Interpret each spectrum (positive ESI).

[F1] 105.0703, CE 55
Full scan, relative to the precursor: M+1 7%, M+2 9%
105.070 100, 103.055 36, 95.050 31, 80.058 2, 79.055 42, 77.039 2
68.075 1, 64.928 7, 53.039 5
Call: Composition C8H9+; not identified further. Retention 753 s.

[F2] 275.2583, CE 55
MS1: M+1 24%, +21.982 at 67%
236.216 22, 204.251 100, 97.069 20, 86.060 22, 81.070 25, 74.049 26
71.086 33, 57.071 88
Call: Ion formula probably C16H35O3+. A better scan would help confirm this. Some main peaks are unassigned, so the spectrum may be mixed. Retention 755 s.

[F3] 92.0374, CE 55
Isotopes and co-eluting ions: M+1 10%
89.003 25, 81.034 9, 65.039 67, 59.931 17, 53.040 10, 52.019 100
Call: Unknown. Retention 753 s.

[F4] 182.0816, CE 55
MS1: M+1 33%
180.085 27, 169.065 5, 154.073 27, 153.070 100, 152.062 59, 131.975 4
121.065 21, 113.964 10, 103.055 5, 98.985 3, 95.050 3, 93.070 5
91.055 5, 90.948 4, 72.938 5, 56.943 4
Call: By mass alone: 121.065 C8H9O+, 93.070 C7H9+, 91.055 C7H7+. Retention 760 s.

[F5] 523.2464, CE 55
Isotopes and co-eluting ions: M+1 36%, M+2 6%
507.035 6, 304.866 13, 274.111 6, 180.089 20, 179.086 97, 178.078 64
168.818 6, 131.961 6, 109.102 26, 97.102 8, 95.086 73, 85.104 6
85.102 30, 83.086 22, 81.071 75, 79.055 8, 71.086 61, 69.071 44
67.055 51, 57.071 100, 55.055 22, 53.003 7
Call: [M+K]+ of C29H40O6; best candidate, uncertain: CCCc1ccc(C2OC(C(O)CO)C3OC(c4ccc(CCC)cc4)OC(CCC)C3O2)cc1. Another ion of the same compound would help confirm this. Retention 754 s.
Fragment ions: m/z 179.086 C14H11+; m/z 178.078 C14H10+•; m/z 109.102 C8H13+; m/z 97.102 C7H13+; m/z 95.086 C7H11+; m/z 85.102 C6H13+; m/z 83.086 C6H11+; m/z 81.071 C6H9+; m/z 79.055 C6H7+; m/z 71.086 C5H11+; m/z 69.071 C5H9+; m/z 67.055 C5H7+; m/z 57.071 C4H9+; m/z 55.055 C4H7+; m/z 53.003 C3HO+

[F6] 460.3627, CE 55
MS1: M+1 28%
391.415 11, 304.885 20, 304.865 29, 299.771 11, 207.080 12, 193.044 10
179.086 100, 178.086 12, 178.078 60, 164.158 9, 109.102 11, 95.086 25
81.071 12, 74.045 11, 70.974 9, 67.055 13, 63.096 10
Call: Tentative formulas, best first: C25H50NO6+ 0.52. Assuming C25H50NO6+: fragments: 179.086 C14H11+, 178.086 C10H12NO2+, 109.102 C8H13+, 95.086 C7H11+, 81.071 C6H9+, 67.055 C5H7+. Retention 755 s.

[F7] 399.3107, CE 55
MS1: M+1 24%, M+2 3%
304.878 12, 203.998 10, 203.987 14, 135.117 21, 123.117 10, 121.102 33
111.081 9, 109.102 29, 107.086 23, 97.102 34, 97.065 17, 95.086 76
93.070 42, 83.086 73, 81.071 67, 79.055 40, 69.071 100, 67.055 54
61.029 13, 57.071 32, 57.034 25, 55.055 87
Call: Likely formula C23H42O5 ([M+H]+, ion C23H43O5+). Class: Glycerolipids. Retention 759 s.
Fragment ions: m/z 135.117 C10H15+; m/z 123.117 C9H15+; m/z 121.102 C9H13+; m/z 111.081 C7H11O+; m/z 109.102 C8H13+; m/z 107.086 C8H11+; m/z 97.102 C7H13+; m/z 97.065 C6H9O+; m/z 95.086 C7H11+; m/z 93.070 C7H9+; m/z 83.086 C6H11+; m/z 81.071 C6H9+; m/z 79.055 C6H7+; m/z 69.071 C5H9+; m/z 67.055 C5H7+; m/z 61.029 C2H5O2+; m/z 57.071 C4H9+; m/z 57.034 C3H5O+; m/z 55.055 C4H7+

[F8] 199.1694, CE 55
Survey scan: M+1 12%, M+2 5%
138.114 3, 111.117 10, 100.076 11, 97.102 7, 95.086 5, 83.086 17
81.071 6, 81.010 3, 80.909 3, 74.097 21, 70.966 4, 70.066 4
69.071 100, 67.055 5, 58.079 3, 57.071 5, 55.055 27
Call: Likely formula C12H22O2 ([M+H]+, ion C12H23O2+). Retention 753 s.
Fragment ions: m/z 111.117 C8H15+ (loss of C4H8O2); m/z 97.102 C7H13+; m/z 95.086 C7H11+; m/z 83.086 C6H11+; m/z 81.071 C6H9+; m/z 69.071 C5H9+; m/z 67.055 C5H7+; m/z 57.071 C4H9+; m/z 55.055 C4H7+

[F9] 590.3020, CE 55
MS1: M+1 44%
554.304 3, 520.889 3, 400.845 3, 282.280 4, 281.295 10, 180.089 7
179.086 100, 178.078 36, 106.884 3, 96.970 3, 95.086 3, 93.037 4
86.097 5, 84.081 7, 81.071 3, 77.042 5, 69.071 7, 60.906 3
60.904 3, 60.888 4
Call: Ion formula probably C37H40N3O4+. Retention 754 s.
Possible structures for C37H39N3O4 [M+H]+ (probability): CN(CCCNC(=O)OCC1c2ccccc2-c2ccccc21)CCCNC(=O)OCC1c2ccccc2-c2ccccc21 (in silico), p=0.09; O=C(NCCCCNCCCNC(=O)OCC1c2ccccc2-c2ccccc21)OCC1c2ccccc2-c2ccccc21 (in silico), p=0.05; NCCCNCCCCN(C(=O)OCC1c2ccccc2-c2ccccc21)C(=O)OCC1c2ccccc2-c2ccccc21, p=0.03; something else, p=0.83
Fragment ions: m/z 179.086 C14H11+; m/z 178.078 C14H10+•; m/z 86.097 C5H12N+; m/z 84.081 C5H10N+; m/z 69.071 C5H9+

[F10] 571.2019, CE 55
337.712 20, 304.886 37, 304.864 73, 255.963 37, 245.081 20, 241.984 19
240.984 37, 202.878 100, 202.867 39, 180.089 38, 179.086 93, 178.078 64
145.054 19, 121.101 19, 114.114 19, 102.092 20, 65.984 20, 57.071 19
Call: By mass alone: 121.101 C9H13+, 102.092 C5H12NO+. The spectrum may be mixed. Retention 757 s.

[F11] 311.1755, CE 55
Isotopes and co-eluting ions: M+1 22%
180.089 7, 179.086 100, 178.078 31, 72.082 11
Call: Tentatively NCCCCNC(=O)OCC1c2ccccc2-c2ccccc21 or a related isomer (C19H22N2O2, [M+H]+). Class: Fluorenes. Retention 758 s.
Possible structures for C19H22N2O2 [M+H]+ (probability): NCCCCNC(=O)OCC1c2ccccc2-c2ccccc21, p=0.46; something else, p=0.54
Fragment ions: m/z 179.086 C14H11+; m/z 178.078 C14H10+•; m/z 72.082 C4H10N+

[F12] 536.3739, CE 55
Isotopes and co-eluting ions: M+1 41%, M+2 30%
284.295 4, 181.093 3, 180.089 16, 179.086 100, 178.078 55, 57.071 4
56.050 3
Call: Tentative formulas, best first: C34H50NO4+ 0.75. Assuming C34H50NO4+: main product ions: 284.295 C18H38NO+, 179.086 C14H11+, 57.071 C4H9+. Retention 758 s.

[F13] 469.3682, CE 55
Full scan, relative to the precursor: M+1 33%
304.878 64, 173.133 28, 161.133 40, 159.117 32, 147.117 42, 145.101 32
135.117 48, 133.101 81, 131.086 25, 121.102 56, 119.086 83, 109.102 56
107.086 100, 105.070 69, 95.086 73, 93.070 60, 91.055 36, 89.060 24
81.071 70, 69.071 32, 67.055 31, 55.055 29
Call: Likely formula C31H48O3 ([M+H]+, ion C31H49O3+). Class: Prenol lipids. Retention 757 s.
Fragment ions: m/z 173.133 C13H17+; m/z 161.133 C12H17+; m/z 159.117 C12H15+; m/z 147.117 C11H15+; m/z 145.101 C11H13+; m/z 135.117 C10H15+; m/z 133.101 C10H13+; m/z 131.086 C10H11+; m/z 121.102 C9H13+; m/z 119.086 C9H11+; m/z 109.102 C8H13+; m/z 107.086 C8H11+; m/z 105.070 C8H9+; m/z 95.086 C7H11+; m/z 93.070 C7H9+; m/z 91.055 C7H7+; m/z 81.071 C6H9+; m/z 69.071 C5H9+; m/z 67.055 C5H7+; m/z 55.055 C4H7+

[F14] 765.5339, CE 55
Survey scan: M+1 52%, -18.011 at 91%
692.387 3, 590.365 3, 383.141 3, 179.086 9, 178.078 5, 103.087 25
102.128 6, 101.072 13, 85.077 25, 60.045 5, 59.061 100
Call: By mass alone: 103.087 C4H11N2O+, 102.128 C6H16N+, 101.072 C4H9N2O+, 85.077 C4H9N2+. Retention 757 s.

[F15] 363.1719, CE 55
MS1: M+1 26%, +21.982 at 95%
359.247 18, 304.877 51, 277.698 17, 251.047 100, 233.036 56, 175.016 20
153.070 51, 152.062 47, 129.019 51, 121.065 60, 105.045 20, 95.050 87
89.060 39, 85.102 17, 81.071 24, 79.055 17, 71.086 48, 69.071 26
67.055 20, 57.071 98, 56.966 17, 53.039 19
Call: Likely formula C20H27O4P ([M+H]+, ion C20H28O4P+). Class: Organic phosphoric acids and derivatives. Retention 759 s.
Possible structures for C20H27O4P [M+H]+ (probability): 2-Ethylhexyl diphenyl phosphate, CCCCC(CC)COP(=O)(Oc1ccccc1)Oc1ccccc1, p=0.30; 6-methylheptyl diphenyl phosphate, CC(C)CCCCCOP(=O)(Oc1ccccc1)Oc1ccccc1, p=0.12; CC(C)(C)CC(C)(C)c1ccc(OP(=O)(O)Oc2ccccc2)cc1, p=0.09; octyl diphenyl phosphate, CCCCCCCCOP(=O)(Oc1ccccc1)Oc1ccccc1, p=0.07; octan-2-yl diphenyl phosphate, CCCCCCC(C)OP(=O)(Oc1ccccc1)Oc1ccccc1, p=0.06; something else, p=0.36
Fragment ions: m/z 233.036 C12H10O3P+; m/z 175.016 C6H8O4P+; m/z 153.070 C12H9+; m/z 152.062 C12H8+•; m/z 121.065 C8H9O+; m/z 95.050 C6H7O+; m/z 85.102 C6H13+; m/z 81.071 C6H9+; m/z 79.055 C6H7+; m/z 71.086 C5H11+; m/z 69.071 C5H9+; m/z 67.055 C5H7+; m/z 57.071 C4H9+; m/z 53.039 C4H5+

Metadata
Organism: Bacteroides thetaiotaomicron
Instrument: Thermo Q-Exactive HF
Study design: Stable isotope-resolved metabolomics of polyamine biosynthesis by gut microbes. Fecal microbes from healthy humans and mice, and single Bacteroides strains, were incubated anaerobically with 13C-labelled inulin. Human and mouse microbiomes are compared.
Run details: time: 24 h; strain: ATCC 29148; material: microbial cells; method: Fmoc-derivatization-LC-HRMS; treatment: 13C-labelled inulin tracer
Data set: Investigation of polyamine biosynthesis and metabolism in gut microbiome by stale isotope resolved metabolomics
